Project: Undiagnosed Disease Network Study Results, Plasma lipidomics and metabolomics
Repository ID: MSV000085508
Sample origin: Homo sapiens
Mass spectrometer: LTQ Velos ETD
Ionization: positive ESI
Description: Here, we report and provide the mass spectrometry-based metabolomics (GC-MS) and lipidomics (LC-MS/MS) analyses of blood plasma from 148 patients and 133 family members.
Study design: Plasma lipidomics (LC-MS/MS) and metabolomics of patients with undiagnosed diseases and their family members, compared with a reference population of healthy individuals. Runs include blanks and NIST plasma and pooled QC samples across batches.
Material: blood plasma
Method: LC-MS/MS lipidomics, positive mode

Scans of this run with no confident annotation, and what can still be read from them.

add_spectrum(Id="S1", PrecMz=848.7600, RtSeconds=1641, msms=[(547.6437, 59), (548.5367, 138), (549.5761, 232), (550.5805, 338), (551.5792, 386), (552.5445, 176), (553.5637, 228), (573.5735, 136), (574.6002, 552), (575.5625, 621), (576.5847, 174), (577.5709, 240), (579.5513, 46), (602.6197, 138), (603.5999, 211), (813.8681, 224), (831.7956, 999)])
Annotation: Best ion formula, uncertain: C53H100NO6+. The selected precursor is its M+2 isotope peak.

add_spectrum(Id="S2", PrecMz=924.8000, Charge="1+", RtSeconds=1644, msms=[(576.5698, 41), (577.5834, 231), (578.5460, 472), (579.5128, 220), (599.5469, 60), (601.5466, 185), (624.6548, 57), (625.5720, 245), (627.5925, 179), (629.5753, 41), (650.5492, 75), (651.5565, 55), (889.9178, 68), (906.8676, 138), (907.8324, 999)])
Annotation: Best ion formula, uncertain: C59H106NO6+.

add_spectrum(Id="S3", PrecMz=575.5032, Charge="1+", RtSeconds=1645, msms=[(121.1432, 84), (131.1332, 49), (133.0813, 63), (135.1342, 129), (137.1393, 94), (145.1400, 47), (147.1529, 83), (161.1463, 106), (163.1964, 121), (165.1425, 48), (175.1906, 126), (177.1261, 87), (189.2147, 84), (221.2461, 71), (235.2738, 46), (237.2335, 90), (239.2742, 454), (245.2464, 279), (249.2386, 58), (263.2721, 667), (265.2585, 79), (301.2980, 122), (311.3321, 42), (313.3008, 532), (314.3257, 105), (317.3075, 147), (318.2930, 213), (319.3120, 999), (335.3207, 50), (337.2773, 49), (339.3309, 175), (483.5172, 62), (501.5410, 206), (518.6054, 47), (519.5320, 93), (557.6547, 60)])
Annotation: Composition C37H67O4+; not identified further. This scan alone may not settle the call.

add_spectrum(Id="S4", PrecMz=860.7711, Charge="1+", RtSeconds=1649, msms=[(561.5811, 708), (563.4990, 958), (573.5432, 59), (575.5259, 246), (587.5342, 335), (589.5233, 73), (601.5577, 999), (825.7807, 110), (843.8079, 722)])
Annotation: Composition C54H102NO6+; not identified further. This scan alone may not settle the call.

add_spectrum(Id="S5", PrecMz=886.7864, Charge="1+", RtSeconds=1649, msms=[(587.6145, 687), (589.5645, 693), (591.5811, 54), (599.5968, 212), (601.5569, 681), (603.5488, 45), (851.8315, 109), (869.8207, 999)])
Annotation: Best ion formula, uncertain: C56H104NO6+. This scan alone may not settle the call.

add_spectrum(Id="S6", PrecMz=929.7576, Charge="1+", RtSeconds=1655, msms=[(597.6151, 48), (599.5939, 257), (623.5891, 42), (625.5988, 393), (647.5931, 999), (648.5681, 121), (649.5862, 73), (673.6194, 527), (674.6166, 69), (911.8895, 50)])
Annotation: Composition C59H102NaO6+; not identified further. This scan alone may not settle the call.

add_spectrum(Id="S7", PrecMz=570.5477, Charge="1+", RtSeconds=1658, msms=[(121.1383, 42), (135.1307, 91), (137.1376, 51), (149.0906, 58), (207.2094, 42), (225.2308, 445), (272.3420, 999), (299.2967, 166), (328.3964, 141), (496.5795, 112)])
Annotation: Best ion formula, uncertain: C35H72NO4+. This scan alone may not settle the call.

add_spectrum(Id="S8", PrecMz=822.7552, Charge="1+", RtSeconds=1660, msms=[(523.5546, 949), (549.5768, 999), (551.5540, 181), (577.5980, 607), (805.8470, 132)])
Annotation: Composition C51H100NO6+; not identified further. This scan alone may not settle the call.
